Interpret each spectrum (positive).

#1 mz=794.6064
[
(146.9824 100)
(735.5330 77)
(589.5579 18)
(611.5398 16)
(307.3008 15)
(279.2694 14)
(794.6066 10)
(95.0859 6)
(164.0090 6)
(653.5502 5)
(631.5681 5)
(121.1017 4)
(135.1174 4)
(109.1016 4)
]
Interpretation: Tentatively the lipid PC O-36:2 (C44H86NO7P, [M+Na]+). Observed at 1372 s.
Peak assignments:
794.6066 = precursor
735.5330 = C41H77NaO7P+ (loss of C3H9N)
611.5398 = C39H72NaO3+
307.3008 = C21H39O+
279.2694 = C19H35O+
164.0090 = C2H8NNaO4P+
146.9824 = C2H5NaO4P+
135.1174 = C10H15+
121.1017 = C9H13+
109.1016 = C8H13+
95.0859 = C7H11+

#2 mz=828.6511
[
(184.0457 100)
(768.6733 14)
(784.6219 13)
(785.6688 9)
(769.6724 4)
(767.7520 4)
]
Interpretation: Best ion formula, uncertain: C47H91NO8P+. A better scan would help confirm this. Observed at 1373 s.

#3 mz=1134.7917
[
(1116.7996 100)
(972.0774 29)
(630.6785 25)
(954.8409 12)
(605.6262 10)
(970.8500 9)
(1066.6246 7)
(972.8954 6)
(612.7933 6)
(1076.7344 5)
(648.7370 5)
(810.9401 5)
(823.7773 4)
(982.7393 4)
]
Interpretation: Best ion formula, uncertain: C60H112NO18+. A better scan would help confirm this. Observed at 1374 s.

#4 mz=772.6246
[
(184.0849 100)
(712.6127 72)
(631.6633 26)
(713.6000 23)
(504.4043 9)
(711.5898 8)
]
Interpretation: Best ion formula, uncertain: C44H87NO7P+. A better scan would help confirm this. Observed at 1377 s.

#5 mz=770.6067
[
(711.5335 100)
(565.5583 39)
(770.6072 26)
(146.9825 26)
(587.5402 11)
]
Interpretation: Likely formula C42H86NO7P ([M+Na]+, ion C42H86NNaO7P+). Class: Glycerophospholipids. Observed at 1377 s.
Peak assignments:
770.6072 = precursor
711.5335 = C39H77NaO7P+ (loss of C3H9N)
587.5402 = C37H72NaO3+
565.5583 = C37H73O3+
146.9825 = C2H5NaO4P+

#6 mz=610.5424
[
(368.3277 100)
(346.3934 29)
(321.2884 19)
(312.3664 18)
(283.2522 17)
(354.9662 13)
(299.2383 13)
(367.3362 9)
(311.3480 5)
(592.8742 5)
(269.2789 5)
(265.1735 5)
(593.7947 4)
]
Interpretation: Ion formula C37H72NO5+; adduct and structure open. A better scan would help confirm this. Observed at 1378 s.

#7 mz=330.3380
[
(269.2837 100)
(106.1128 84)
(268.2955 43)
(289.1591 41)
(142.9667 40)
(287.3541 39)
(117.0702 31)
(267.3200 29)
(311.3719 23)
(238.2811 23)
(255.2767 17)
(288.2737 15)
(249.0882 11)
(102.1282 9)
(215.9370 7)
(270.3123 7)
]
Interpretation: Ion formula C20H44NO2+; adduct and structure open. Much of the strong signal is not assigned to this ion. Observed at 1382 s.

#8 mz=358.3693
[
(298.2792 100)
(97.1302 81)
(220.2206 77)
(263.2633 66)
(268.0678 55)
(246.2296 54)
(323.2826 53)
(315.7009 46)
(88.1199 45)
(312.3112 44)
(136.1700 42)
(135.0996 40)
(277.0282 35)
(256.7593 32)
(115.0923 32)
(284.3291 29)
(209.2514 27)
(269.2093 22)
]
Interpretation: Best ion formula, uncertain: C22H48NO2+. Observed at 1382 s.

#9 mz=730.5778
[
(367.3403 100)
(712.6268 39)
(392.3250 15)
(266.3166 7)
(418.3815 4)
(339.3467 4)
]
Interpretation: Best ion formula, uncertain: C41H81NO7P+. A better scan would help confirm this. Much of the strong signal is not assigned to this ion. Observed at 1383 s.

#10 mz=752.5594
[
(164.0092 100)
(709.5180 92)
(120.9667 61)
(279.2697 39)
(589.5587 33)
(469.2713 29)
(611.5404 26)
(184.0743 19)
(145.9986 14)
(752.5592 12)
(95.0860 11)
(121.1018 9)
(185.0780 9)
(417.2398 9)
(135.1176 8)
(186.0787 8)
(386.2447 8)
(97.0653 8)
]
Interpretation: Best ion formula, uncertain: C41H80NNaO7P+. A better scan would help confirm this. Observed at 1383 s.
Peak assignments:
752.5592 = precursor
709.5180 = C39H75NaO7P+ (loss of C2H5N)
611.5404 = C39H72NaO3+
589.5587 = C39H73O3+
469.2713 = C23H43NaO6P+
417.2398 = C19H39NaO6P+
386.2447 = C18H38NNaO4P+
279.2697 = C19H35O+
164.0092 = C2H8NNaO4P+
145.9986 = C2H6NNaO3P+
135.1176 = C10H15+
121.1018 = C9H13+
97.0653 = C6H9O+
95.0860 = C7H11+

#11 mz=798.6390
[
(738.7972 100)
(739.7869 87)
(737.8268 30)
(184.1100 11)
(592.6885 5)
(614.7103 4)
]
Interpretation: Best ion formula, uncertain: C46H89NO7P+. A better scan would help confirm this. Much of the strong signal is not assigned to this ion. Observed at 1384 s.

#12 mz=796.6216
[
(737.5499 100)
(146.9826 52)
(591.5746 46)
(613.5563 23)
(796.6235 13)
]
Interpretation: Best ion formula, uncertain: C44H88NNaO7P+. Class: Glycerophospholipids. Observed at 1387 s.
Peak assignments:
796.6235 = precursor
737.5499 = C41H79NaO7P+ (loss of C3H9N)
591.5746 = C39H75O3+
146.9826 = C2H5NaO4P+

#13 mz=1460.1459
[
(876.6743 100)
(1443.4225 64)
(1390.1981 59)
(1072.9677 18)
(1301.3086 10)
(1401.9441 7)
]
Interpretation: Best ion formula, uncertain: C82H161N2O14P2+. Another ion of the same compound would help confirm this. Much of the strong signal is not assigned to this ion. Observed at 1388 s.

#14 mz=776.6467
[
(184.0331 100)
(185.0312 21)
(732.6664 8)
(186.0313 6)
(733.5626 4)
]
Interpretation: Best ion formula, uncertain: C44H89NO7P+. What was isolated is the M+2 isotope of that ion. Observed at 1391 s.

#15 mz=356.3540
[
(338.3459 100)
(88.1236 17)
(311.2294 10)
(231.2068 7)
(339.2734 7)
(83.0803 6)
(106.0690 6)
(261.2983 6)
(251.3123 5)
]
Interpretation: Best ion formula, uncertain: C22H46NO2+. Observed at 1396 s.

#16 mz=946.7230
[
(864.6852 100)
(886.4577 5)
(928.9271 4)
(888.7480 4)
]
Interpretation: Best ion formula, uncertain: C52H100NO13+. A better scan would help confirm this. Observed at 1399 s.

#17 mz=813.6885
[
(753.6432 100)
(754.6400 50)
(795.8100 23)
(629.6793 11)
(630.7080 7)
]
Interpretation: Probably SM 42:2;O2, C47H93N2O6P, as [M+H]+. A better scan would help confirm this. Observed at 1400 s.

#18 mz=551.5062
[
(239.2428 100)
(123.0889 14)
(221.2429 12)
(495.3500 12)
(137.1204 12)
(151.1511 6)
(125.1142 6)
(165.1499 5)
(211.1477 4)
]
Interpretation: Best ion formula, uncertain: C35H67O4+. Much of the strong signal is not assigned to this ion. Observed at 1401 s.

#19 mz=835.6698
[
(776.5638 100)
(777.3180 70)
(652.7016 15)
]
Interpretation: Ion formula C47H93N2NaO6P+; adduct and structure open. A better scan would help confirm this. Much of the strong signal is not assigned to this ion. Observed at 1401 s.

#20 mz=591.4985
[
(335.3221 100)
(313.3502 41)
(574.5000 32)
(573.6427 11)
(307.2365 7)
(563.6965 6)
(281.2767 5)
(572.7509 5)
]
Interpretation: Best ion formula, uncertain: C35H68NaO5+. Another ion of the same compound would help confirm this. Observed at 1402 s.

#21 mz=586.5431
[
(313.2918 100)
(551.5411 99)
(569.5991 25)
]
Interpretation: Best ion formula, uncertain: C35H72NO5+. Much of the strong signal is not assigned to this ion. Observed at 1402 s.

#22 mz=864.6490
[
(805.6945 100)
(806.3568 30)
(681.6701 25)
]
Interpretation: Best ion formula, uncertain: C48H92NNaO8P+. A better scan would help confirm this. Much of the strong signal is not assigned to this ion. Observed at 1405 s.

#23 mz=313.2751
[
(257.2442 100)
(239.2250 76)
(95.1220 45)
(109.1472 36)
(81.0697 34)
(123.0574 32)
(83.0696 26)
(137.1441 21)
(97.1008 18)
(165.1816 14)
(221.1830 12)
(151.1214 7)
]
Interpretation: Best ion formula, uncertain: C19H37O3+. Much of the strong signal is not assigned to this ion. Observed at 1408 s.

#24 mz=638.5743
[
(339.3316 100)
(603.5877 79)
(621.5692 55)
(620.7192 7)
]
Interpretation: Reads as inorganic or metal-containing ion. Observed at 1410 s.

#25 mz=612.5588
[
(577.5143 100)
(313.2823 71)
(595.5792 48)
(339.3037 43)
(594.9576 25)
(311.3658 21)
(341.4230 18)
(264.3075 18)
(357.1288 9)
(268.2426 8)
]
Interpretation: Ion formula C37H74NO5+; adduct and structure open. Much of the strong signal is not assigned to this ion. Observed at 1414 s.

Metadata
Organism: Homo sapiens
Acquired on: LTQ Orbitrap Velos
Treatment: viral protein orf8 plasmid
Time: 48 h
Strain: HEK293T
Material: cells
Study: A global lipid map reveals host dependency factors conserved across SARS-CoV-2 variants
